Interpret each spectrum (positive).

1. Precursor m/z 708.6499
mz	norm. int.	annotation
57.071	218	C4H9+
59.050	81	C3H7O+
67.055	54	C5H7+
69.070	66	C5H9+
71.086	88	C5H11+
74.097	999
81.070	119	C6H9+
83.086	58	C6H11+
95.086	153	C7H11+
109.101	126	C8H13+
123.117	73
135.117	58
191.179	90	C14H23+
622.462	62
Assignment: Best ion formula, uncertain: C44H86NO5+. Elutes at 13.4 min.

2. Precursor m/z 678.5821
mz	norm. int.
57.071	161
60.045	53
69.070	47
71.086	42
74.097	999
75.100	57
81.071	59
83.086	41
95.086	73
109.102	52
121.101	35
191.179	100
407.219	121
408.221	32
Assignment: Small ions: 109.102 C8H13+, 95.086 C7H11+. Elutes at 13.4 min.

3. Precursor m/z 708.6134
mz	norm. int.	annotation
57.071	156	C4H9+
59.050	23
71.086	39
74.097	999
75.100	50
81.070	31
83.086	22
85.102	22
95.086	39
109.101	26
121.101	23
191.179	42	C14H23+
622.462	35
623.465	26
Assignment: Best ion formula, uncertain: C43H82NO6+. This spectrum alone may not be enough to confirm it. Elutes at 13.4 min.

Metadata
Source given for the study: environmental samples
Acquired on: Q Exactive HF
Preparation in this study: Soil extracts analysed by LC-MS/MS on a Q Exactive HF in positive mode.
Study design: Non-targeted LC-MS/MS profiling of the soil metabolome from a forest, sampled. The runs are soil samples with blanks and pooled QC; no treatment groups are defined.
Setting: forest
Method: positive mode LC-MS/MS, Q Exactive HF
Material: forest soil
Title: Tuebingen Forest Soil Meta-Metabolome
Repository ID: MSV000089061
